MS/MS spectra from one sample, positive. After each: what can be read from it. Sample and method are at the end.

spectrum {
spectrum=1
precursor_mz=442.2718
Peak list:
• 70.072[10]
• 71.066[6]
• 86.098[11] C5H12N+
• 95.056[6]
• 130.058[7]
• 147.080[7] C10H11O+
• 167.091[6]
• 183.147[10]
• 185.163[25]
• 188.070[6] C11H10NO2+
• 211.132[6] C12H19O3+
• 213.090[44] C14H13O2+
• 213.161[12] C11H21N2O2+
• 230.114[100] C9H16N3O4+
• 231.115[26]
• 243.099[7]
• 244.131[30] C10H18N3O4+
• 267.150[7] C17H19N2O+
}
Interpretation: Ion C20H36N5O6+, likely [M+H]+ of C20H35N5O6; structure open. Confidence 0.80. Retention 1.7 min.
Ranked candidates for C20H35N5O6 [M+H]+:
CCC(C)C(N)C(=O)NC(C(=O)N1CCCC1C(=O)NC(CC(N)=O)C(=O)O)C(C)C (in silico) 6%
CC(C)CC(N)C(=O)NC(C(=O)N1CCCC1C(=O)NC(CC(N)=O)C(=O)O)C(C)C (in silico) 4%
not listed 90%

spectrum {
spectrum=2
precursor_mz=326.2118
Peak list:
• 70.070[8]
• 71.076[9]
• 86.100[8]
• 116.072[24] C5H10NO2+
• 120.075[8] C3H10N3O2+
• 130.050[7] C5H8NO3+
• 131.070[6] C6H11O3+
• 139.077[6] C8H11O2+
• 149.036[5] C7H5N2O2+
• 183.147[7]
• 193.077[7]
• 198.104[7]
• 211.132[8] C12H19O3+
• 213.124[100] C10H17N2O3+
• 214.130[18]
• 215.154[6] C14H19N2+
• 269.123[7]
• 312.135[7]
}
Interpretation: Best ion formula, uncertain: C16H28N3O4+. This scan alone may not settle the call. Confidence 0.61. Retention 1.7 min.
Ranked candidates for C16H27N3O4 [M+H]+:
Ile-Pro-Pro, CCC(C)C(N)C(=O)N1CCCC1C(=O)N1CCCC1C(=O)O 18%
Leu-Pro-Pro, CC(C)CC(N)C(=O)N1CCCC1C(=O)N1CCCC1C(=O)O 16%
not listed 66%

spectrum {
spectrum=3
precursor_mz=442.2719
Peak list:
• 70.067[8]
• 86.097[11] C5H12N+
• 130.047[6]
• 133.066[3]
• 147.080[6] C10H11O+
• 167.083[4] C8H11N2O2+
• 173.126[5]
• 183.147[6]
• 185.163[15]
• 188.074[3]
• 201.112[3]
• 213.094[15]
• 227.106[4] C15H15O2+
• 230.114[100] C9H16N3O4+
• 231.116[7]
• 233.068[3]
• 244.129[20] C10H18N3O4+
• 329.187[4]
}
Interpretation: Ion C20H36N5O6+, likely [M+H]+ of C20H35N5O6; structure open. Confidence 0.83. Retention 1.7 min.
Ranked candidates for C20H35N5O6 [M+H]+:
CCC(C)C(N)C(=O)NC(C(=O)N1CCCC1C(=O)NC(CC(N)=O)C(=O)O)C(C)C (in silico) 6%
CC(C)CC(N)C(=O)NC(C(=O)N1CCCC1C(=O)NC(CC(N)=O)C(=O)O)C(C)C (in silico) 4%
not listed 90%

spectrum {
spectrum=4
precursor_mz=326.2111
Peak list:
• 70.067[8]
• 86.096[7] C5H12N+
• 98.062[16]
• 100.029[6]
• 116.068[10]
• 148.111[7] C10H14N+
• 163.860[6]
• 183.152[10]
• 191.010[6]
• 198.095[6]
• 213.122[100] C10H17N2O3+
• 214.129[10]
• 227.112[7]
• 229.153[8] C11H21N2O3+ (loss of C5H7NO)
• 230.177[6]
• 239.062[8]
• 254.927[7]
• 266.110[9]
}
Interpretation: Ion C16H28N3O4+, likely [M+H]+ of C16H27N3O4; structure open. This scan alone may not settle the call. Confidence 0.84. Retention 1.7 min.
Ranked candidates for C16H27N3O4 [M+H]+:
Ile-Pro-Pro, CCC(C)C(N)C(=O)N1CCCC1C(=O)N1CCCC1C(=O)O 28%
Leu-Pro-Pro, CC(C)CC(N)C(=O)N1CCCC1C(=O)N1CCCC1C(=O)O 24%
not listed 48%

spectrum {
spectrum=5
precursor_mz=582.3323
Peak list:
• 84.083[21] C5H10N+
• 129.104[91] C6H13N2O+
• 130.104[24]
• 177.073[12]
• 180.071[12]
• 208.142[11] C6H18N5O3+
• 210.123[13] C10H16N3O2+
• 215.138[100] C10H19N2O3+
• 216.141[12]
• 222.113[11] C12H16NO3+
• 225.119[21] C6H17N4O5+
• 240.130[44] C6H18N5O5+
• 351.172[11]
• 363.129[12]
• 465.245[12]
• 483.247[18] C22H35N4O8+ (loss of C4H9N3)
• 564.306[13]
• 582.330[43] precursor
}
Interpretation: Ion C26H44N7O8+, likely [M+H]+ of C26H43N7O8; structure open. This scan alone may not settle the call. Confidence 0.79. Retention 1.7 min.
Ranked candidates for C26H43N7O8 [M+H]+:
CC(C)C(NC(=O)C1CCCN1C(=O)C(CCCCN)NC(=O)C(CCC(N)=O)NC(=O)C1CCC(=O)N1)C(=O)O (in silico) 12%
not listed 88%

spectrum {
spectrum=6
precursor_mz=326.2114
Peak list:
• 70.067[8]
• 86.100[23]
• 116.068[24]
• 146.027[10]
• 160.080[6]
• 167.149[9]
• 169.124[6] C10H17O2+
• 173.051[6]
• 183.142[14]
• 186.126[7]
• 190.034[5]
• 191.071[7]
• 213.123[100] C10H17N2O3+
• 214.124[16]
• 217.119[10] C9H17N2O4+
• 229.147[10]
• 265.102[8]
• 308.128[8]
}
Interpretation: Best ion formula, uncertain: C16H28N3O4+. This scan alone may not settle the call. Confidence 0.78. Retention 1.7 min.
Ranked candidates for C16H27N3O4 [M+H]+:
Ile-Pro-Pro, CCC(C)C(N)C(=O)N1CCCC1C(=O)N1CCCC1C(=O)O 24%
Leu-Pro-Pro, CC(C)CC(N)C(=O)N1CCCC1C(=O)N1CCCC1C(=O)O 23%
not listed 53%

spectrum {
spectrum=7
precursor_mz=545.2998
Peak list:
• 119.081[15] C4H11N2O2+
• 127.087[16] C6H11N2O+
• 130.050[11] C5H8NO3+
• 171.113[27] C8H15N2O2+
• 181.098[21] C9H13N2O2+
• 185.090[19]
• 195.077[10] C9H11N2O3+
• 199.108[20] C9H15N2O3+
• 203.102[35]
• 213.087[14]
• 215.140[74] C10H19N2O3+
• 216.136[11]
• 230.113[100] C9H16N3O4+
• 287.136[15]
• 298.176[18] C14H24N3O4+
• 316.186[31]
• 331.163[23] C13H23N4O6+
• 497.191[10]
}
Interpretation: Ion C23H41N6O9+, likely [M+H]+ of C23H40N6O9; structure open. This scan alone may not settle the call. Confidence 0.77. Retention 1.8 min.
Ranked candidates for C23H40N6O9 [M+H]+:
CC(C)C(NC(=O)C1CCCN1C(=O)C(NC(=O)C(CCC(N)=O)NC(=O)C(N)C(C)O)C(C)O)C(=O)O (in silico) 14%
not listed 86%

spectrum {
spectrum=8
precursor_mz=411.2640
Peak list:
• 70.066[11] C4H8N+
• 72.085[3]
• 83.058[3]
• 86.096[4] C5H12N+
• 116.071[5] C5H10NO2+
• 130.050[15] C5H8NO3+
• 147.076[19] C5H11N2O3+
• 155.080[3]
• 156.074[4]
• 171.149[11] C9H19N2O+
• 173.051[4]
• 213.122[100] C10H17N2O3+
• 214.127[17]
• 227.107[5]
• 244.128[52] C10H18N3O4+
• 276.090[4]
• 280.076[4]
• 368.212[4]
}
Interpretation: Ion C20H35N4O5+, likely [M+H]+ of C20H34N4O5; structure open. This scan alone may not settle the call. Confidence 0.74. Retention 1.9 min.
Ranked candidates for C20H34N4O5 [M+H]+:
CC(C)C(N)C(=O)NC(C(=O)N1CCCC1C(=O)N1CCCC1C(=O)O)C(C)C 35%
CC(C)C(N)C(=O)N1CCCC1C(=O)OC(=O)C1CCCN1C(=O)C(N)C(C)C 5%
not listed 60%

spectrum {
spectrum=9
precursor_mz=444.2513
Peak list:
• 87.054[11] C3H7N2O+
• 100.041[11]
• 131.077[10]
• 147.077[74] C5H11N2O3+
• 148.069[10]
• 185.087[11]
• 189.121[13]
• 212.108[15] C14H14NO+
• 213.089[14]
• 226.132[10]
• 227.102[33] C10H15N2O4+
• 230.112[27]
• 231.096[40] C9H15N2O5+
• 234.062[11]
• 244.129[100] C10H18N3O4+
• 245.119[28]
• 263.099[12] C8H15N4O6+
• 341.175[12]
}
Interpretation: Ion C19H34N5O7+, likely [M+H]+ of C19H33N5O7; structure open. This scan alone may not settle the call. Confidence 0.84. Retention 1.9 min.
Ranked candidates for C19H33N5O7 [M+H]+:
CC(C)C(NC(=O)C(N)C(C)O)C(=O)N1CCCC1C(=O)NC(CCC(N)=O)C(=O)O (in silico) 6%
CCC(C)C(NC(=O)C(N)CO)C(=O)N1CCCC1C(=O)NC(CCC(N)=O)C(=O)O (in silico) 4%
not listed 90%

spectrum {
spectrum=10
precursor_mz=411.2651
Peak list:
• 70.065[10] C4H8N+
• 110.080[2]
• 114.995[2]
• 116.072[15] C5H10NO2+
• 136.074[3]
• 166.088[2]
• 169.075[2]
• 169.130[2]
• 171.149[10] C9H19N2O+
• 195.137[2]
• 199.140[3]
• 213.124[100] C10H17N2O3+
• 214.128[10]
• 215.123[2]
• 229.152[2]
• 238.078[2]
• 244.128[6] C10H18N3O4+
• 257.018[2]
}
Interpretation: Likely CC(C)C(N)C(=O)NC(C(=O)N1CCCC1C(=O)N1CCCC1C(=O)O)C(C)C or a close isomer (C20H34N4O5, [M+H]+). Class: Polypeptides. Confidence 0.75. Retention 1.9 min.
Ranked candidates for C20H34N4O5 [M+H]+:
CC(C)C(N)C(=O)NC(C(=O)N1CCCC1C(=O)N1CCCC1C(=O)O)C(C)C 75%
not listed 25%

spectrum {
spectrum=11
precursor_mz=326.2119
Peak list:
• 70.066[15] C4H8N+
• 84.083[4]
• 86.098[14] C5H12N+
• 98.061[15] C5H8NO+
• 116.074[20]
• 134.996[4]
• 153.133[4]
• 180.114[4] C9H14N3O+
• 183.153[18]
• 185.105[4]
• 185.166[4] C10H21N2O+
• 190.033[5]
• 206.114[4]
• 211.143[5] C11H19N2O2+
• 213.123[100] C10H17N2O3+
• 214.125[28]
• 215.136[12]
• 229.152[13]
}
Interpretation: Ion C16H28N3O4+, likely [M+H]+ of C16H27N3O4; structure open. This scan alone may not settle the call. Confidence 0.73. Retention 2.0 min.
Ranked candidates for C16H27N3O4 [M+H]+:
Ile-Pro-Pro, CCC(C)C(N)C(=O)N1CCCC1C(=O)N1CCCC1C(=O)O 22%
Leu-Pro-Pro, CC(C)CC(N)C(=O)N1CCCC1C(=O)N1CCCC1C(=O)O 22%
not listed 56%

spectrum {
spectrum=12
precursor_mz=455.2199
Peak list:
• 70.068[8]
• 84.046[9] C4H6NO+
• 133.107[6] C4H13N4O+
• 167.085[10] C13H11+
• 169.132[10] C9H17N2O+
• 195.110[5]
• 197.128[7] C10H17N2O2+
• 213.094[12]
• 215.140[100] C10H19N2O3+
• 216.139[7] C14H18NO+
• 217.148[8]
• 225.100[7]
• 227.105[7]
• 235.106[5]
• 241.079[6]
• 245.121[19]
• 258.133[6] C12H20NO5+
• 391.159[6] C18H23N4O6+ (loss of C2H8O2)
}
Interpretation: Ion C20H31N4O8+, likely [M+H]+ of C20H30N4O8; structure open. This scan alone may not settle the call. Confidence 0.75. Retention 2.0 min.
Ranked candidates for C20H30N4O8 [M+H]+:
CC(C)C(NC(=O)C1CCCN1C(=O)C(CCC(=O)O)NC(=O)C1CCC(=O)N1)C(=O)O (in silico) 16%
not listed 84%

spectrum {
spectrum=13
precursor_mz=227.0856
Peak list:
• 86.100[5]
• 110.060[4]
• 125.067[4]
• 139.054[4]
• 155.059[11] C10H7N2+ (loss of C3H4O2)
• 156.069[15]
• 157.070[5]
• 181.098[35]
• 184.065[88]
• 185.068[9]
• 186.074[6]
• 199.092[13]
• 204.024[4]
• 207.058[4]
• 212.059[100]
• 213.061[19]
• 214.072[8]
• 227.082[91] precursor
}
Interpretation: Ion C13H11N2O2+, likely [M+H]+ of C13H10N2O2; structure open. Confidence 0.85. Retention 2.0 min.

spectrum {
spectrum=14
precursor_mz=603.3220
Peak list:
• 136.074[11]
• 147.076[12] C5H11N2O3+
• 155.080[3]
• 169.136[11]
• 197.129[29] C10H17N2O2+
• 198.127[4]
• 227.101[12]
• 233.129[8] C13H17N2O2+
• 244.131[100]
• 245.127[13]
• 261.124[5] C14H17N2O3+
• 342.182[3]
• 360.191[9]
• 407.187[13]
• 408.195[4]
• 441.225[4]
• 504.240[5] C24H34N5O7+ (loss of C5H9NO)
• 603.325[7]
}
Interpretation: Likely CC(C)C(N)C(=O)N1CCCC1C(=O)NC(Cc1ccc(O)cc1)C(=O)N1CCCC1C(=O)NC(CCC(N)=O)C(=O)O or a close isomer (C29H42N6O8, [M+H]+). Class: Polypeptides. Confidence 0.77. Retention 2.1 min.
Ranked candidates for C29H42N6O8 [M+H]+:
CC(C)C(N)C(=O)N1CCCC1C(=O)NC(Cc1ccc(O)cc1)C(=O)N1CCCC1C(=O)NC(CCC(N)=O)C(=O)O 77%
not listed 23%

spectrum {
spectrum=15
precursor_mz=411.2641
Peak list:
• 70.067[7] C4H8N+
• 72.085[6]
• 116.073[17]
• 122.068[6]
• 147.105[6]
• 153.094[7]
• 159.090[7] C10H11N2+
• 171.150[16] C9H19N2O+
• 181.089[10]
• 187.119[6] C7H15N4O2+
• 198.122[6] C9H16N3O2+
• 213.124[100] C10H17N2O3+
• 214.013[6]
• 214.129[20]
• 215.138[8] C10H19N2O3+
• 216.105[7]
• 299.132[6] C12H19N4O5+
• 312.180[13] C16H26NO5+ (loss of C4H9N3)
}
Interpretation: [M+H]+ of C20H34N4O5; a weak lead is CC(C)C(N)C(=O)NC(C(=O)N1CCCC1C(=O)N1CCCC1C(=O)O)C(C)C or something close to it. This scan alone may not settle the call. Confidence 0.63. Retention 2.1 min.
Ranked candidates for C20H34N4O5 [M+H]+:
CC(C)C(N)C(=O)NC(C(=O)N1CCCC1C(=O)N1CCCC1C(=O)O)C(C)C 63%
not listed 37%

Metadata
Organism: Pseudomonas aeruginosa
Instrument: microTOF LC
Extract: ethyl acetate/methanol
Strain: PA14
Genotype: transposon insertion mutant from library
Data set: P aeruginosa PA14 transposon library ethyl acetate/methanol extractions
Keywords: proteomics
